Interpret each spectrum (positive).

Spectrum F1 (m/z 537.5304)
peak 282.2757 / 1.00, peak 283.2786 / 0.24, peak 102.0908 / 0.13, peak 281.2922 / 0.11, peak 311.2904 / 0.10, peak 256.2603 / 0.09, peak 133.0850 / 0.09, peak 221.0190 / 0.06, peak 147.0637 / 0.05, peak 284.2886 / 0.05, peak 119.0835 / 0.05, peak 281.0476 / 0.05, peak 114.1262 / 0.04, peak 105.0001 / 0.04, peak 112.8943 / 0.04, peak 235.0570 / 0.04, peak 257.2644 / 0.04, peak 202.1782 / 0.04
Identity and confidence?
Ion C34H69N2O2+, likely [M+H]+ of C34H68N2O2; structure open. This scan alone may not settle the call. Observed at 1.6 min. Collision energy 41.
Peak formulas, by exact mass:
  102.0908 C5H12NO+
  119.0835 C9H11+
  256.2603 C16H34NO+
  281.2922 C18H37N2+
  282.2757 C18H36NO+
  311.2904 C20H39O2+
Candidates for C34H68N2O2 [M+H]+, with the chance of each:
  N-[2-(hexadecanoylamino)ethyl]hexadecanamide, CCCCCCCCCCCCCCCC(=O)NCCNC(=O)CCCCCCCCCCCCCCC (0.45)
  other (0.55)

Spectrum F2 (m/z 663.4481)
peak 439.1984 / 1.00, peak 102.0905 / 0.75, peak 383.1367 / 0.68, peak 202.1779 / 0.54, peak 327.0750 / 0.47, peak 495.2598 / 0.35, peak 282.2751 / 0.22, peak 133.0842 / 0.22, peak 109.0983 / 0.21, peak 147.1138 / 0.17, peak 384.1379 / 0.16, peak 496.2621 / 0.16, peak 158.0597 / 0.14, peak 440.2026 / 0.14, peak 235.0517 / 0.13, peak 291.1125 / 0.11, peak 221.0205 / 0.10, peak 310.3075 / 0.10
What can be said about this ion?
[M+H]+ of C42H63O4P; a weak lead is Tris(2,4-di-tert-butylphenyl)phosphate, CC(C)(C)c1ccc(OP(=O)(Oc2ccc(C(C)(C)C)cc2C(C)(C)C)Oc2ccc(C(C)(C)C)cc2C(C)(C)C)c(C(C)(C)C)c1 or something close to it. Some main peaks are unassigned, so the spectrum may be mixed. Observed at 1.6 min. Collision energy 51.

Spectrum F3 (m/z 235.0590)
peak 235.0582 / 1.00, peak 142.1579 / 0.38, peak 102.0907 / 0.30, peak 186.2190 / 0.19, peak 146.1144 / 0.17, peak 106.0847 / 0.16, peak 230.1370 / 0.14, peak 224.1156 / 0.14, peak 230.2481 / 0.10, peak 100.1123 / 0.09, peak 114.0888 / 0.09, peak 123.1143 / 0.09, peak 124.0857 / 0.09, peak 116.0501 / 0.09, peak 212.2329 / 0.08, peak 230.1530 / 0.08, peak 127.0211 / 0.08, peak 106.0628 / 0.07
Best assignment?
Small ions: 124.0857 C6H10N3+, 106.0847 C4H12NO2+, 102.0907 C5H12NO+. Observed at 1.7 min. Collision energy 16.

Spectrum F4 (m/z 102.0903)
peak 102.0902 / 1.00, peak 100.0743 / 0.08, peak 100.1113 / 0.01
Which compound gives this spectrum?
Best ion formula, uncertain: C5H12NO+. Possibly formed in the source. Observed at 1.7 min. Collision energy 5.7.

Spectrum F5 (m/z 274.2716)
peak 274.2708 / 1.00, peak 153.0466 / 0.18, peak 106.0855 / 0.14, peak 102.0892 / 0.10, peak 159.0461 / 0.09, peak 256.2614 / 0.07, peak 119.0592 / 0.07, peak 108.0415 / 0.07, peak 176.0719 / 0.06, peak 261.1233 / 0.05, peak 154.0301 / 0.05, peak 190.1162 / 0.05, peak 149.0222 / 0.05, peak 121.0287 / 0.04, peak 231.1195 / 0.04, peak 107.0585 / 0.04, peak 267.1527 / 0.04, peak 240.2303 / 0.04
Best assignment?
Best ion formula, uncertain: C16H36NO2+. Observed at 1.7 min. Collision energy 19.

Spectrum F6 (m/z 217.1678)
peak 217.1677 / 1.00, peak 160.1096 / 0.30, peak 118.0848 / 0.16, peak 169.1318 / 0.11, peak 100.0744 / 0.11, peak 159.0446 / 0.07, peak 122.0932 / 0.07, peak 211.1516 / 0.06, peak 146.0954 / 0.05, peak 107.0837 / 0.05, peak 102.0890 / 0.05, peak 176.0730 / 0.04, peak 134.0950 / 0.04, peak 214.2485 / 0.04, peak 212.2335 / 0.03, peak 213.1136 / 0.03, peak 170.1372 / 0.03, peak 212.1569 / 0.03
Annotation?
Best ion formula, uncertain: C14H21N2+. This scan alone may not settle the call. Observed at 1.7 min. Collision energy 15.

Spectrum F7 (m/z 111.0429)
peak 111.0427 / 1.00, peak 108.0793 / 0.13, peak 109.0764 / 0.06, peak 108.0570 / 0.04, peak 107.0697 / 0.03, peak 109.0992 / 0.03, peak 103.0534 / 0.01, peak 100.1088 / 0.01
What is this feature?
Unassigned. Observed at 1.7 min. Collision energy 6.

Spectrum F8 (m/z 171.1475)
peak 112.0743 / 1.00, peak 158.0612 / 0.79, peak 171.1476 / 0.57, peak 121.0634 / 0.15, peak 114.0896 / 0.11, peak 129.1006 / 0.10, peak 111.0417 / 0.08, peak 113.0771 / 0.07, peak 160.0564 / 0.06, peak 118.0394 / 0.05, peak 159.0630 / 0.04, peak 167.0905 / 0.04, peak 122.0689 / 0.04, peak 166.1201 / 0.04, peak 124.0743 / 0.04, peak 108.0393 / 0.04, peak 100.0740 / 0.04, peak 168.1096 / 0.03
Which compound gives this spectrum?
Mass differences fit C3H6 to 129.1006, C3H9N to 112.0743. Observed at 1.8 min. Collision energy 11.

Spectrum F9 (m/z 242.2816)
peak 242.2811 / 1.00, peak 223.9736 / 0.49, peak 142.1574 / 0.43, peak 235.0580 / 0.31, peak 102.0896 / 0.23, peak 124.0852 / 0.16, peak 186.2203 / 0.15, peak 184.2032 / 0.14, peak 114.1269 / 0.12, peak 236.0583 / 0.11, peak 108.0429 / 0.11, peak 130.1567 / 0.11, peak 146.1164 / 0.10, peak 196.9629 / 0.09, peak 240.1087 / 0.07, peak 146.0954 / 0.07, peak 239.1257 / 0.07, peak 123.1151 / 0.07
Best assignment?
Best ion formula, uncertain: C16H36N+. Observed at 1.8 min. Collision energy 17.

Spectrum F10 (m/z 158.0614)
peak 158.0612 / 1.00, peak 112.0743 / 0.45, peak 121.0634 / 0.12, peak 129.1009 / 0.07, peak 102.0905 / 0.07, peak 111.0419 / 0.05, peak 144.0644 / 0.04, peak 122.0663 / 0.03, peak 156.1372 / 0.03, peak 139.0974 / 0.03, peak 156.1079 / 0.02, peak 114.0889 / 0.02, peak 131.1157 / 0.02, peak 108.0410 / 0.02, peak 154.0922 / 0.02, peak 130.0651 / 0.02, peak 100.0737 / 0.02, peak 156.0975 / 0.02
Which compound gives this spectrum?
Candidate ion formulas, none certain: C7H12NOS+ (26% of fragment height). Observed at 1.8 min. Collision energy 10.

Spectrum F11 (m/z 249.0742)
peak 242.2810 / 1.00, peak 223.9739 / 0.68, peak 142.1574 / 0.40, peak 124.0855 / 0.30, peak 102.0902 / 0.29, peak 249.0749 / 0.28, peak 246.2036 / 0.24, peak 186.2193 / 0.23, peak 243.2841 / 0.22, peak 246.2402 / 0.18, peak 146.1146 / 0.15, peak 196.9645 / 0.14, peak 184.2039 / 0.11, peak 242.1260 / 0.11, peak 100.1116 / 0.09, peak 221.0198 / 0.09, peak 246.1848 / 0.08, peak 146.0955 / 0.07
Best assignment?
Small ions: 124.0855 C6H10N3+, 100.1116 C6H14N+. Observed at 1.8 min. Collision energy 17.

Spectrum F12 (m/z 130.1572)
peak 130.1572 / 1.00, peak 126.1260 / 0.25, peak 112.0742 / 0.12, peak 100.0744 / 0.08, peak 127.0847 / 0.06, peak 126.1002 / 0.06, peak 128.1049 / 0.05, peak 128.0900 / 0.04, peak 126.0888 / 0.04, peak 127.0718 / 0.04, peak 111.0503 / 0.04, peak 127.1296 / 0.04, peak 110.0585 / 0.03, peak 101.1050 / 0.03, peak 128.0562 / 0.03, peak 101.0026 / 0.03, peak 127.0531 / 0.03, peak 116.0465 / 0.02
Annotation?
No annotation. Observed at 1.8 min. Collision energy 8.

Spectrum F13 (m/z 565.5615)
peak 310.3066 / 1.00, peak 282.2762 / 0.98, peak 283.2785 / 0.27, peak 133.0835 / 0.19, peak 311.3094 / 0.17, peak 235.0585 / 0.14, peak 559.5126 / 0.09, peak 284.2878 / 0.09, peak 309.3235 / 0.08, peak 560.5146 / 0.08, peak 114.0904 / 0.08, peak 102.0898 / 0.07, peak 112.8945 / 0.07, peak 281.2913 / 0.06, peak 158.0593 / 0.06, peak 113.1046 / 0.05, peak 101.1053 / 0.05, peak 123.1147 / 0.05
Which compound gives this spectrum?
[M+H]+ of C36H72N2O2; a weak lead is N-[2-(hexadecanoylamino)ethyl]octadecanamide, CCCCCCCCCCCCCCCCCC(=O)NCCNC(=O)CCCCCCCCCCCCCCC or something close to it. This scan alone may not settle the call. Observed at 1.8 min. Collision energy 43.
Peak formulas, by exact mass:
  102.0898 C5H12NO+
  114.0904 C6H12NO+
  281.2913 C18H37N2+
  282.2762 C18H36NO+
  309.3235 C20H41N2+
  310.3066 C20H40NO+
Candidates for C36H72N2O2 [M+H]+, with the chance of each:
  N-[2-(hexadecanoylamino)ethyl]octadecanamide, CCCCCCCCCCCCCCCCCC(=O)NCCNC(=O)CCCCCCCCCCCCCCC (0.69)
  other (0.31)

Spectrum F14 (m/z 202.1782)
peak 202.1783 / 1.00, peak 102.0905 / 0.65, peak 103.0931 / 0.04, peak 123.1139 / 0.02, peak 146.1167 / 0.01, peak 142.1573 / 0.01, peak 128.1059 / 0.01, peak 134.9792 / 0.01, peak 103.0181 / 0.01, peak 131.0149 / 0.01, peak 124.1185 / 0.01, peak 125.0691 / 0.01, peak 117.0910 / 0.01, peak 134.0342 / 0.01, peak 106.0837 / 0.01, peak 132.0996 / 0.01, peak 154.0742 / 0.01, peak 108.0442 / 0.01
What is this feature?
[M+H]+ of C11H23NO2; best candidate, uncertain: 4-Hydroxy-1-(2-hydroxyethyl)-2,2,6,6-tetramethylpiperidine, CC1(C)CC(O)CC(C)(C)N1CCO. Class: Piperidines. This scan alone may not settle the call. Observed at 1.8 min. Collision energy 14.
Peak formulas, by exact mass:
  102.0905 C5H12NO+
  202.1783 C11H24NO2+ (precursor)
Candidates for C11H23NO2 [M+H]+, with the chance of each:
  4-Hydroxy-1-(2-hydroxyethyl)-2,2,6,6-tetramethylpiperidine, CC1(C)CC(O)CC(C)(C)N1CCO (0.57)
  1-(2-hydroxyethyl)-2,2,5,6-tetramethylpiperidin-4-ol, CC1C(O)CC(C)(C)N(CCO)C1C (0.04)
  1-hydroxy-2,2,6-trimethyl-6-propylpiperidin-4-ol, CCCC1(C)CC(O)CC(C)(C)N1O (0.03)
  other (0.36)

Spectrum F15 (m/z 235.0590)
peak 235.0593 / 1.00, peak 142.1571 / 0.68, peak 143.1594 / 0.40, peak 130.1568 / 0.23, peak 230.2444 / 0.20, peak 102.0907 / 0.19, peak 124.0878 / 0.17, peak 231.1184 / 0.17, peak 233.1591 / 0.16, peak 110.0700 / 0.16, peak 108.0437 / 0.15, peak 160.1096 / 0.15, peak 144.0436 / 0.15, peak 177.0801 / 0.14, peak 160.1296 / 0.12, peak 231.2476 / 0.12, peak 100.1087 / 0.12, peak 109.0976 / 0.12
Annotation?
Small ions: 110.0700 C5H8N3+, 102.0907 C5H12NO+. Observed at 1.8 min. Collision energy 16.

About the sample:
Sample origin: Homo sapiens
MS platform: Agilent 6550 QTOF
Material: follicular fluid
Method: HILIC positive mode
Sample: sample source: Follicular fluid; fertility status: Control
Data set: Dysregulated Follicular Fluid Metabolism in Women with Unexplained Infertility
